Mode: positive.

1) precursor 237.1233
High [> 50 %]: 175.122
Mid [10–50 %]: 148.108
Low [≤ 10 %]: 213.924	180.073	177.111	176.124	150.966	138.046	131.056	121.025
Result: Tentative composition C12H17N2O3+. (p = 0.90). Retention 72 s.
Candidates for C12H18N2O4 [M+H-H2O]+, with the chance of each: pyrraline, NC(CCCCn1c(C=O)ccc1CO)C(=O)O: 30% | not listed: 70%

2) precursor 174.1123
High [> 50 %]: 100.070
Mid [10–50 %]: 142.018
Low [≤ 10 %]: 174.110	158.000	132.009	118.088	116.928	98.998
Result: Tentative composition C8H16NO3+. Much of the strong signal is not assigned to this ion. Retention 90 s.

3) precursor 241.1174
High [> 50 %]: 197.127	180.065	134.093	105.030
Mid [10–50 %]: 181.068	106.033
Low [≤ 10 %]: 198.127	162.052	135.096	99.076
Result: Neutral losses: CO2 to 197.127. Ion C11H17N2O4+, likely [M+H]+ of C11H16N2O4; structure open. Likely class: Carboxylic acids and derivatives. A better scan would help confirm this. (p = 0.85). Retention 123 s.
Candidates for C11H16N2O4 [M+H]+, with the chance of each: NC(CCCCn1cccc1C(=O)O)C(=O)O (in silico): 11% | not listed: 89%

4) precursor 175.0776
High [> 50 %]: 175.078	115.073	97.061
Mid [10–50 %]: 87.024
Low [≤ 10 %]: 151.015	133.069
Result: Tentative composition C8H15O2S+. Another ion of the same compound would help confirm this. (p = 0.72). Retention 132 s.

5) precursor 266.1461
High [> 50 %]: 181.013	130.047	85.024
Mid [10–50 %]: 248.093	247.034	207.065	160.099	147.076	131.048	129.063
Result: Unassigned. Retention 137 s.

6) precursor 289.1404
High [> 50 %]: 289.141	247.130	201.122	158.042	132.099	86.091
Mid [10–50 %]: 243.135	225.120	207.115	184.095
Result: Neutral losses: C2H2O to 247.130, CH2O2 to 243.135. Tentative composition C12H21N2O6+. A better scan would help confirm this. Retention 137 s.

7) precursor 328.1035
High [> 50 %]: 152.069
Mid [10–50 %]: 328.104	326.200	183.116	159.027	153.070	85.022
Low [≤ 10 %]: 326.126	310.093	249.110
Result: Neutral losses: C6H8O6 to 152.069. [M+H]+ of C14H17NO8; a weak lead is Acetaminophen glucuronide, CC(=O)Nc1ccc(OC2OC(C(=O)O)C(O)C(O)C2O)cc1 or something close to it. (p = 0.56). Retention 140 s.
Candidates for C14H17NO8 [M+H]+, with the chance of each: Acetaminophen glucuronide, CC(=O)Nc1ccc(OC2OC(C(=O)O)C(O)C(O)C2O)cc1: 26% | not listed: 74%

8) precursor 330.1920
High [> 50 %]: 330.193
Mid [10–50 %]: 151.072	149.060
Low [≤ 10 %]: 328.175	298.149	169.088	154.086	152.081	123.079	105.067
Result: Tentative composition C16H28NO6+. The call may need more than this one scan. (p = 0.58). Retention 143 s.

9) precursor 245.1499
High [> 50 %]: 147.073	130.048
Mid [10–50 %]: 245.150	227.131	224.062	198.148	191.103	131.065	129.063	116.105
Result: Neutral losses: C5H7NO3 to 116.105. Likely hexanoylglutamine, CCCCCC(=O)NC(CCC(N)=O)C(=O)O or a close isomer (C11H20N2O4, [M+H]+). Retention 145 s.

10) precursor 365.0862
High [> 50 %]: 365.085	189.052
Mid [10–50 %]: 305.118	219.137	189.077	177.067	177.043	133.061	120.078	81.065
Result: Neutral losses: C6H8O6 to 189.052. Tentative composition C15H18NaO9+. Another ion of the same compound would help confirm this. Retention 152 s.

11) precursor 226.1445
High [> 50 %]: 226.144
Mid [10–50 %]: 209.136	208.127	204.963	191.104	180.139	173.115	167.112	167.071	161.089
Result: Neutral losses: CH2O2 to 180.139, C3H9N to 167.071. Tentative composition C12H20NO3+. Retention 153 s.

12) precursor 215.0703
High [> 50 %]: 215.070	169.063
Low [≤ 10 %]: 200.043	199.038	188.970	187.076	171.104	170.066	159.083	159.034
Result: Neutral losses: CH2O2 to 169.063. Candidate ion formulas, none certain: C13H11O3+ (score 0.90, explains 40%). Top candidate: [M+H]+ of C13H10O3. Retention 156 s.

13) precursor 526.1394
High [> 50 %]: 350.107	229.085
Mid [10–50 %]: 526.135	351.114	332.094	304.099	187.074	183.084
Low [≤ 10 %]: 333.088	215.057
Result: Neutral losses: C6H8O6 to 350.107. Candidate ion formulas, none certain: C23H28NO11S+ (score 0.16, explains 100%). Retention 157 s.

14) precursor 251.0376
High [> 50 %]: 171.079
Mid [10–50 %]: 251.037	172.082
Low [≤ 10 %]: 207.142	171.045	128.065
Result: Neutral losses: SO3 to 171.079. Tentative composition C12H11O4S+. (p = 0.55). Retention 162 s.

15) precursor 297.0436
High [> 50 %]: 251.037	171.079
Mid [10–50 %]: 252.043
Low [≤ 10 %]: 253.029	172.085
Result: Neutral losses: CH2O2 to 251.037. Candidate ion formulas, none certain: C12H14N2O3PS+ (score 0.12, explains 76%). Retention 163 s.

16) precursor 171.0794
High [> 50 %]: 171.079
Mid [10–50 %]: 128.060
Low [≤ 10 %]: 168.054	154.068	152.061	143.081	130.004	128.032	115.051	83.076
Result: Ion C12H11O+, likely [M+H]+ of C12H10O; structure open. Retention 164 s.

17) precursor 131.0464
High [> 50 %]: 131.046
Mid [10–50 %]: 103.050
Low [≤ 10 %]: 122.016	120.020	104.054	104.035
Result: Neutral losses: HCN to 104.035. Tentative composition C4H7N2O3+. A better scan would help confirm this. (p = 0.77). Retention 164 s.

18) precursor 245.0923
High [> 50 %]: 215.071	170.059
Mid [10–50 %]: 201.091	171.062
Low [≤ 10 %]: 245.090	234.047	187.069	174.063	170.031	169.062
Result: Neutral losses: C2H5NO2 to 170.059. Tentative composition C13H13N2O3+. Retention 165 s.

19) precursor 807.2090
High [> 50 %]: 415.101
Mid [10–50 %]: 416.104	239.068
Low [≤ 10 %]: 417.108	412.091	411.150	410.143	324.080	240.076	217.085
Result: Tentative composition C38H40NaO18+. (p = 0.81). Retention 167 s.

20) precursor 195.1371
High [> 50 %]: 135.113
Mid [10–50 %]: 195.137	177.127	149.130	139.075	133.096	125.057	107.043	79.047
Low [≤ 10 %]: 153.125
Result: Neutral losses: H2O to 177.127, C4H8 to 139.075. The ion is C12H19O2+. Much of the strong signal is not assigned to this ion. Retention 170 s.

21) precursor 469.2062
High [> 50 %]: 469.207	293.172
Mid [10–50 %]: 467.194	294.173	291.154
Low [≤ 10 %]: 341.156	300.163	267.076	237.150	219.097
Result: Neutral losses: C6H8O6 to 293.172. Tentative composition C21H34NaO10+. A better scan would help confirm this. (p = 0.72). Retention 176 s.

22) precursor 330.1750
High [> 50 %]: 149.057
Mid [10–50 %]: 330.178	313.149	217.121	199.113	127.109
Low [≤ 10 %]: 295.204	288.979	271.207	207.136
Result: Neutral losses: NH3 to 313.149. Candidate ion formulas, none certain: C16H28NO4S+ (score 0.10, explains 60%). Retention 176 s.

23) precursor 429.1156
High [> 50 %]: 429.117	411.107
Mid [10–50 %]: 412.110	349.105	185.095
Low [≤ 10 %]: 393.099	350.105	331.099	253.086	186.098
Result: Neutral losses: H2O to 411.107, C6H8O6 to 253.086. Tentative composition C20H22NaO9+. (p = 0.51). Retention 188 s.

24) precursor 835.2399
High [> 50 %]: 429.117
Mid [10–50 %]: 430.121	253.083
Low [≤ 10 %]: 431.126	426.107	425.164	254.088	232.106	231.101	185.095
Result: Tentative composition C40H44NaO18+. (p = 0.83). Retention 190 s.

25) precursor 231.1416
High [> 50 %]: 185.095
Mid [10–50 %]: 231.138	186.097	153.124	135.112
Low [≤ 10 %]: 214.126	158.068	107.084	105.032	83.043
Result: The ion is C12H23O2S+. A better scan would help confirm this. Much of the strong signal is not assigned to this ion. Retention 194 s.

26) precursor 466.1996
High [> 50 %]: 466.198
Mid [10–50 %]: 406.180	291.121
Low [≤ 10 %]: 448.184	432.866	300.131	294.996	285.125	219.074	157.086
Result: Neutral losses: C2H4O2 to 406.180. Candidate ion formulas, none certain: C23H33NO7P+ (score 0.11, explains 78%). Retention 203 s.

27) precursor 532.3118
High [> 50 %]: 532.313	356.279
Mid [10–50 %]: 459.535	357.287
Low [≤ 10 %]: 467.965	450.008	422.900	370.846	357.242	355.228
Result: Neutral losses: C6H8O6 to 356.279. Tentative composition C26H46NO10+. Another ion of the same compound would help confirm this. (p = 0.60). Retention 215 s.

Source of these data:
Organism or sample type: Homo sapiens
Acquired on: maXis
This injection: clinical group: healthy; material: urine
Study: DrugMetabolism
Accession: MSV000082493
